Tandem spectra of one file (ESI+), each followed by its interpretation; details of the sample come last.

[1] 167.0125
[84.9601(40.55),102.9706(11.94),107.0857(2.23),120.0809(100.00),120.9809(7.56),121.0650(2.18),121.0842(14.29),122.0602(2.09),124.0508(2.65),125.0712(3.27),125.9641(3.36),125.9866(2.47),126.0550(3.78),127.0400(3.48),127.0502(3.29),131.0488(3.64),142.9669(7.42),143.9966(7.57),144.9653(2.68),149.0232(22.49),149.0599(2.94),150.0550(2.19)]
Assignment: No confident match or formula. The spectrum may be mixed. tR 583 s. CE 30.

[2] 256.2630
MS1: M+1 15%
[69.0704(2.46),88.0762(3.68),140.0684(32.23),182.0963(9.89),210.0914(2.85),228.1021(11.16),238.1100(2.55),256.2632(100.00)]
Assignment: By mass alone: 88.0762 C4H10NO+, 69.0704 C5H9+. tR 584 s. CE 30.

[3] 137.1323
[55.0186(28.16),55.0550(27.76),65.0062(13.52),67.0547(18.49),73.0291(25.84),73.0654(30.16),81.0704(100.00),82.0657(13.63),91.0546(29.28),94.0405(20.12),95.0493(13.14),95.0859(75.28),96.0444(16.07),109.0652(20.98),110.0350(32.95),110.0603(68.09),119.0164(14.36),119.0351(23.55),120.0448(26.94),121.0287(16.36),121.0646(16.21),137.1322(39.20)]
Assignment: Ion formula C10H17+; adduct and structure open. The spectrum may be mixed. tR 585 s. CE 30.

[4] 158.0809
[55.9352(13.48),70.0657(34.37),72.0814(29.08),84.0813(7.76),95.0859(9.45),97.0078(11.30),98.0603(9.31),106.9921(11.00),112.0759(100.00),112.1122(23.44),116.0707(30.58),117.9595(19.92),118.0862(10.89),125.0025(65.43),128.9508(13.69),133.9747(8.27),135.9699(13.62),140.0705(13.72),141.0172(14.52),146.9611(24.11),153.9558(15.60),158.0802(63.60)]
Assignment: Ion formula C7H12NO3+; adduct and structure open. The spectrum may be mixed. tR 586 s. CE 30.

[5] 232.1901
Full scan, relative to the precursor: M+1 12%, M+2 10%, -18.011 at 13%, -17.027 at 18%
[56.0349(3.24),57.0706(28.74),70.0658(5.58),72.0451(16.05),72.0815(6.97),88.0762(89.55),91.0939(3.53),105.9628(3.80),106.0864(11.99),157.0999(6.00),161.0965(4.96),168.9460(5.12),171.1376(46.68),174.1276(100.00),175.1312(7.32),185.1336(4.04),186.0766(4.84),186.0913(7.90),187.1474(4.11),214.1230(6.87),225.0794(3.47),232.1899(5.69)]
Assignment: Best ion formula, uncertain: C12H26NO3+. This spectrum alone may not be enough to confirm it. tR 586 s. CE 30.
Possible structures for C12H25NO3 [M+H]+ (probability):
  N,N-bis(2-hydroxyethyl)octanamide, CCCCCCCC(=O)N(CCO)CCO 0.41
  none of these 0.59

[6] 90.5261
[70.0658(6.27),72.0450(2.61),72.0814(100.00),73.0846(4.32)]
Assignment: Not annotated. The spectrum may be mixed. tR 586 s. CE 30.

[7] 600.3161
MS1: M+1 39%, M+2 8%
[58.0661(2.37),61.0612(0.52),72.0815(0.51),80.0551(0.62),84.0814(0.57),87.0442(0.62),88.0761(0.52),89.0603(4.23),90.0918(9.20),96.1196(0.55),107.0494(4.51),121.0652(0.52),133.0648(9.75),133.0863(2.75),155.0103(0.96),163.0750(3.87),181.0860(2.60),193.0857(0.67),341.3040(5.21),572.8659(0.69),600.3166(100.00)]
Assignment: By mass alone: 133.0863 C6H13O3+, 107.0494 C7H7O+, 90.0918 C4H12NO+, 89.0603 C4H9O2+, 87.0442 C4H7O2+. Often a marker: 133.0863 (polyethylene glycol unit), 89.0603 (polyethylene glycol unit); isomers are possible. tR 589 s. CE 30.

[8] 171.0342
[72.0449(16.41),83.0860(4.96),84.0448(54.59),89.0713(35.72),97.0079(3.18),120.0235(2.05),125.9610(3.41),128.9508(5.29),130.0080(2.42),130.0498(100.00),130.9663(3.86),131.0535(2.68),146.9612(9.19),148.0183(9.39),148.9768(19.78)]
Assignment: By mass alone: 84.0448 C4H6NO+. Often a marker: 84.0448 (glutamate or glutamine fragment); isomers are possible. The spectrum may be mixed. tR 591 s. CE 30.

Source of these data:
Organism or sample type: Mus musculus
Mass spectrometer: Thermo Q Exactive Orbitrap
Material: kidney
Treatment: unilateral ischemia-reperfusion (UIR)
Method: positive mode
Strain: C57BL/6
Time: day 21 after surgery
Sample: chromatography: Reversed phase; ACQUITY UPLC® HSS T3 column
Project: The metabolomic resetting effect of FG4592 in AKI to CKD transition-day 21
